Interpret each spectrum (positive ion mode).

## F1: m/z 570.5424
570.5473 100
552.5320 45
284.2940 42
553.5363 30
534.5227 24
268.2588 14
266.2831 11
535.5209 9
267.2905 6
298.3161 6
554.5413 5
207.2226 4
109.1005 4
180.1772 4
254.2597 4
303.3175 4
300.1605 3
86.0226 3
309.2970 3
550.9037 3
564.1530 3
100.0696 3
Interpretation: Formula candidates: C35H72NO4+ 0.91. Top candidate: [M+H]+ of C35H71NO4. If C35H72NO4+: main product ions: 552.5320 C35H70NO3+, 534.5227 C35H68NO2+, 284.2940 C18H38NO+, 266.2831 C18H36N+, 109.1005 C8H13+, 86.0226 C3H4NO2+. Neutral losses: H2O to 552.5320. RT 9.7 min.

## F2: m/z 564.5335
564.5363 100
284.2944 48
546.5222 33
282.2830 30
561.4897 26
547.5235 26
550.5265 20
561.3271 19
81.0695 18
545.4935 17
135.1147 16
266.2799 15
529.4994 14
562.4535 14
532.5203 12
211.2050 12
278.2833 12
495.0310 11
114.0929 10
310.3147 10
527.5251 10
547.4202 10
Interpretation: Neutral losses: H2O to 546.5222. Small ions: 81.0695 C6H9+. RT 9.7 min.

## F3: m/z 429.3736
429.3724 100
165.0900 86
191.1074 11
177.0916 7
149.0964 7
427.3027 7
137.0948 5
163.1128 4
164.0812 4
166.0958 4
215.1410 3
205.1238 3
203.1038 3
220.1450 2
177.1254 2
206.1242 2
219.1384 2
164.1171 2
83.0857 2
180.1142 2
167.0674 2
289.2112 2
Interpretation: Ion formula C29H49O2+; adduct and structure open. A better scan would help confirm this. (p = 0.96). RT 9.7 min.
Fragment ions: 429.3724 C29H49O2+ (precursor); 165.0900 C10H13O2+; 137.0948 C9H13O+

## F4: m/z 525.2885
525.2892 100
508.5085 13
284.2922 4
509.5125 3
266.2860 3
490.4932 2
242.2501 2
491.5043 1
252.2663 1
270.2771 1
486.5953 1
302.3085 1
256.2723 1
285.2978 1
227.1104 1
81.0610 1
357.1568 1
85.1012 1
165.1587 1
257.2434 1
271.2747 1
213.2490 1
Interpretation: Small ions: 85.1012 C6H13+. RT 9.7 min.

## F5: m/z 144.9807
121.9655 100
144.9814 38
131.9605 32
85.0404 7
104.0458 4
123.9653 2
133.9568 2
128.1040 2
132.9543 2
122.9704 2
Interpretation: Reads as inorganic or metal-containing ion. (p = 0.80). RT 9.8 min.

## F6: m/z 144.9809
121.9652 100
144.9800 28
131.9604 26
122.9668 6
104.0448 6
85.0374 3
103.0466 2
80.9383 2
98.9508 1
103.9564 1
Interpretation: Reads as inorganic or metal-containing ion. (p = 0.80). RT 9.8 min.

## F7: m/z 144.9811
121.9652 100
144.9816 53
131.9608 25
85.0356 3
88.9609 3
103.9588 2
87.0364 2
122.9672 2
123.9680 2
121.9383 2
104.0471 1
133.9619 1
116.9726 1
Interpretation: Reads as inorganic or metal-containing ion. (p = 0.80). RT 9.9 min.

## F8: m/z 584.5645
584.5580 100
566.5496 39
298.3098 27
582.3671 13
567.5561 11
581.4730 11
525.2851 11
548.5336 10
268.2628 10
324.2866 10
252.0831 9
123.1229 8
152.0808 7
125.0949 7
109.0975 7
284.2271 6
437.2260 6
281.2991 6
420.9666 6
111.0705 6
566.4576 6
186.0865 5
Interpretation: Best ion formula, uncertain: C36H74NO4+. A better scan would help confirm this. RT 9.9 min.

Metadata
Organism: Homo sapiens
MS platform: maXis impact HD
Run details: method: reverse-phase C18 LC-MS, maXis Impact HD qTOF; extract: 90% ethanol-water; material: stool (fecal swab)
Project: American Gut Phase 1 - Metabolomics
Tags: human, stool, fecal, metabolome
Repository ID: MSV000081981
